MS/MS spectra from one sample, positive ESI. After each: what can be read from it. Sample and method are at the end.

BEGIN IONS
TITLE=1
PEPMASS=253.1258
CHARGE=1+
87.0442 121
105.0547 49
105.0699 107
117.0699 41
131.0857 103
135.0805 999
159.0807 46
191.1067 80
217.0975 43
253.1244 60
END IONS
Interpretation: Tentative composition C14H21O2S+. tR 260 s.
Peak formulas, by exact mass: m/z 253.1244 C14H21O2S+ precursor; m/z 191.1067 C12H15O2+; m/z 159.0807 C11H11O+; m/z 135.0805 C9H11O+; m/z 131.0857 C10H11+; m/z 117.0699 C9H9+; m/z 105.0699 C8H9+; m/z 87.0442 C4H7O2+

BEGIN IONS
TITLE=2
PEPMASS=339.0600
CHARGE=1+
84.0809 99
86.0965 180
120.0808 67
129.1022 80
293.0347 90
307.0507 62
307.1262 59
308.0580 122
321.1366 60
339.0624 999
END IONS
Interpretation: Low-mass fragments fit 129.1022 C6H13N2O+, 120.0808 C8H10N+, 86.0965 C5H12N+, 84.0809 C5H10N+. Commonly read as 120.0808 (phenylalanine immonium), 86.0965 (leucine or isoleucine immonium), 84.0809 (lysine or pipecolate immonium), though other structures fit. No formula scored well. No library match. tR 262 s.

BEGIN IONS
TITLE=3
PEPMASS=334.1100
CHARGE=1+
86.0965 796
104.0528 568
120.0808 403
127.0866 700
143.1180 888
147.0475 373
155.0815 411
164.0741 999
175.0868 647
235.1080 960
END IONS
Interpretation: Low-mass fragments fit 127.0866 C6H11N2O+, 120.0808 C8H10N+, 86.0965 C5H12N+. Commonly read as 120.0808 (phenylalanine immonium), 86.0965 (leucine or isoleucine immonium), though other structures fit. No formula scored well. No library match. tR 263 s.

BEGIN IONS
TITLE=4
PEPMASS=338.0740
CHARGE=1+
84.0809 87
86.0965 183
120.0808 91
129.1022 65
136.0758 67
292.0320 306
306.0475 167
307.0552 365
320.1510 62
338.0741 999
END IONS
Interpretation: Losses from the precursor: CH4O to 306.0475, C2H6O to 292.0320. Low-mass fragments fit 136.0758 C8H10NO+, 129.1022 C6H13N2O+, 120.0808 C8H10N+, 86.0965 C5H12N+, 84.0809 C5H10N+. Commonly read as 136.0758 (tyrosine immonium), 120.0808 (phenylalanine immonium), 86.0965 (leucine or isoleucine immonium), though other structures fit. Candidate ion formulas, none certain: C13H16N5O2S2+ (69% of fragment height); C10H17N3O8P+ (69% of fragment height). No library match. tR 265 s.

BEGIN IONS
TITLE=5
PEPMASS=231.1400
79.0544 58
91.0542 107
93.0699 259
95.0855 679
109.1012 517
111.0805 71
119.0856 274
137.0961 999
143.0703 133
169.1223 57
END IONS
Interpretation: Tentative composition C12H23O2S+. tR 265 s.
Peak formulas, by exact mass: m/z 169.1223 C10H17O2+; m/z 137.0961 C9H13O+; m/z 119.0856 C9H11+; m/z 111.0805 C7H11O+; m/z 109.1012 C8H13+; m/z 95.0855 C7H11+; m/z 93.0699 C7H9+; m/z 91.0542 C7H7+; m/z 79.0544 C6H7+

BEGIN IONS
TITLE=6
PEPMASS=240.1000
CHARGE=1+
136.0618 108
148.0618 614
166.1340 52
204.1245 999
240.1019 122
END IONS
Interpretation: Tentative composition C10H15ClN5+. tR 270 s.
Peak formulas, by exact mass: m/z 240.1019 C10H15ClN5+ precursor; m/z 204.1245 C10H14N5+; m/z 148.0618 C6H6N5+; m/z 136.0618 C5H6N5+

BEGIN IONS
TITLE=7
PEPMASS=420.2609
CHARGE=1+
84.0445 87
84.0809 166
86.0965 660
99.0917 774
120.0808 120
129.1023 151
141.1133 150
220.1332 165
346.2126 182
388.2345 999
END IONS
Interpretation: Tentative composition C21H34N5O4+. tR 272 s.
Peak formulas, by exact mass: m/z 388.2345 C20H30N5O3+; m/z 346.2126 C19H28N3O3+; m/z 220.1332 C13H18NO2+; m/z 141.1133 C6H13N4+; m/z 129.1023 C6H13N2O+; m/z 120.0808 C8H10N+; m/z 99.0917 C5H11N2+; m/z 86.0965 C5H12N+; m/z 84.0809 C5H10N+; m/z 84.0445 C4H6NO+

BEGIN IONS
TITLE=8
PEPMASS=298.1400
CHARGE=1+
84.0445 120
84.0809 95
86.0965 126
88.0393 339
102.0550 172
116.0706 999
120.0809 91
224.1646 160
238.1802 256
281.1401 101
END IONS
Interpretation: Low-mass fragments fit 120.0809 C8H10N+, 116.0706 C5H10NO2+, 102.0550 C4H8NO2+, 88.0393 C3H6NO2+, 86.0965 C5H12N+, 84.0809 C5H10N+, 84.0445 C4H6NO+. Candidate ion formulas, none certain: C13H20N3O5+ (54% of fragment height). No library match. tR 273 s.

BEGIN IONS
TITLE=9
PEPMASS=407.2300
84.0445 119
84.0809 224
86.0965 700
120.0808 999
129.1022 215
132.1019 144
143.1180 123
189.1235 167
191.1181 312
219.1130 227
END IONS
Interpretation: Ion C20H31N4O5+, likely [M+H]+ of C20H30N4O5; structure open. Class: Polypeptides. tR 273 s.
Ranked candidates for C20H30N4O5 [M+H]+: CCC(C)C(NC(=O)CNC(=O)C(Cc1ccccc1)NC(=O)C(C)N)C(=O)O (in silico) (10%); CC(C)CC(NC(=O)CNC(=O)C(Cc1ccccc1)NC(=O)C(C)N)C(=O)O (in silico) (3%); not listed (87%)
Peak formulas, by exact mass: m/z 219.1130 C12H15N2O2+; m/z 191.1181 C11H15N2O+; m/z 189.1235 C8H17N2O3+; m/z 143.1180 C7H15N2O+; m/z 132.1019 C6H14NO2+; m/z 129.1022 C6H13N2O+; m/z 120.0808 C8H10N+; m/z 86.0965 C5H12N+; m/z 84.0809 C5H10N+; m/z 84.0445 C4H6NO+

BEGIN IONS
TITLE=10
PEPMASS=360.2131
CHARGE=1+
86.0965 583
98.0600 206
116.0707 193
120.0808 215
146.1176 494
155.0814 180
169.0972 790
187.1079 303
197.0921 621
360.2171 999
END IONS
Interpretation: Candidate ion formulas, none certain: C16H30N3O6+ (88% of fragment height). If right, neutral C16H29N3O6, [M+H]+. Assuming C16H30N3O6+: fragments: 197.0921 C9H13N2O3+, 187.1079 C8H15N2O3+, 169.0972 C8H13N2O2+, 155.0814 C7H11N2O2+, 146.1176 C7H16NO2+, 120.0808 C8H10N+, 116.0707 C5H10NO2+, 98.0600 C5H8NO+, 86.0965 C5H12N+. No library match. tR 278 s.

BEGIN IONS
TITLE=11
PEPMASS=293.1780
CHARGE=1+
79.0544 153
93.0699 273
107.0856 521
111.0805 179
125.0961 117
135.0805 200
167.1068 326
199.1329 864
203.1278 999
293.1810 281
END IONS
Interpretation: Candidate ion formulas, none certain: C14H29O4S+ (78% of fragment height). If right, neutral C14H28O4S, [M+H]+. Assuming C14H29O4S+: peaks explained: 203.1278 C10H19O4+, 199.1329 C11H19O3+, 135.0805 C9H11O+, 125.0961 C8H13O+, 111.0805 C7H11O+, 107.0856 C8H11+, 93.0699 C7H9+, 79.0544 C6H7+. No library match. tR 283 s.

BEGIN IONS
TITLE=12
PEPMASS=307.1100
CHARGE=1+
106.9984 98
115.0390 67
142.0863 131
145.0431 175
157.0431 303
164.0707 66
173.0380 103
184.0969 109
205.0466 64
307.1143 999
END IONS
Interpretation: Low-mass fragments fit 142.0863 C7H12NO2+, 115.0390 C5H7O3+. No formula scored well. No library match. tR 284 s.

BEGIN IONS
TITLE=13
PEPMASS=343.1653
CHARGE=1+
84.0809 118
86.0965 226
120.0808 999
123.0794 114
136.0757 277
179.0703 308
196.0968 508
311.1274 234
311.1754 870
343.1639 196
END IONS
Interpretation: Ion C19H23N2O4+, likely [M+H]+ of C19H22N2O4; structure open. Class: Carboxylic acids and derivatives. tR 284 s.
Ranked candidates for C19H22N2O4 [M+H]+: COC(=O)C(Cc1ccc(O)cc1)NC(=O)C(N)Cc1ccccc1 (in silico) (11%); not listed (89%)
Peak formulas, by exact mass: m/z 343.1639 C19H23N2O4+ precursor; m/z 196.0968 C10H14NO3+; m/z 179.0703 C10H11O3+; m/z 136.0757 C8H10NO+; m/z 120.0808 C8H10N+; m/z 86.0965 C5H12N+; m/z 84.0809 C5H10N+

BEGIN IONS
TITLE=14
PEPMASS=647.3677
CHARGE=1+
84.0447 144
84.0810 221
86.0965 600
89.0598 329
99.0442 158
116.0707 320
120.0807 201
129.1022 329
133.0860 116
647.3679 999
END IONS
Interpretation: Low-mass fragments fit 133.0860 C6H13O3+, 129.1022 C6H13N2O+, 120.0807 C8H10N+, 116.0707 C5H10NO2+, 99.0442 C5H7O2+, 89.0598 C4H9O2+, 86.0965 C5H12N+, 84.0810 C5H10N+, 84.0447 C4H6NO+. Commonly read as 133.0860 (polyethylene glycol unit), 120.0807 (phenylalanine immonium), 89.0598 (polyethylene glycol unit), though other structures fit. No formula scored well. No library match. tR 287 s.

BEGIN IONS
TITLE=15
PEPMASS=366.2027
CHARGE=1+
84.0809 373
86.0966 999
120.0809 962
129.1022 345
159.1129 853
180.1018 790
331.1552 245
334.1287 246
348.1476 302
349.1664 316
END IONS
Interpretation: Ion C18H28N3O5+, likely [M+H]+ of C18H27N3O5; structure open. tR 292 s.
Ranked candidates for C18H27N3O5 [M+H]+: Leu-Ser-Phe, CC(C)CC(N)C(=O)NC(CO)C(=O)NC(Cc1ccccc1)C(=O)O (19%); Ser-Leu-Phe, CC(C)CC(NC(=O)C(N)CO)C(=O)NC(Cc1ccccc1)C(=O)O (12%); Leu-Phe-Ser, CC(C)CC(N)C(=O)NC(Cc1ccccc1)C(=O)NC(CO)C(=O)O (5%); Ser-Ile-Phe, CCC(C)C(NC(=O)C(N)CO)C(=O)NC(Cc1ccccc1)C(=O)O (3%); not listed (61%)
Peak formulas, by exact mass: m/z 180.1018 C10H14NO2+; m/z 159.1129 C7H15N2O2+; m/z 129.1022 C6H13N2O+; m/z 120.0809 C8H10N+; m/z 86.0966 C5H12N+; m/z 84.0809 C5H10N+

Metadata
Source given for the study: environmental samples
Instrument: Q Exactive
Preparation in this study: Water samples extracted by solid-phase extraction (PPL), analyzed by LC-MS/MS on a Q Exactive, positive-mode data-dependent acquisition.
Extract: solid-phase extraction (PPL)
Setting: coral reef, Moorea
Material: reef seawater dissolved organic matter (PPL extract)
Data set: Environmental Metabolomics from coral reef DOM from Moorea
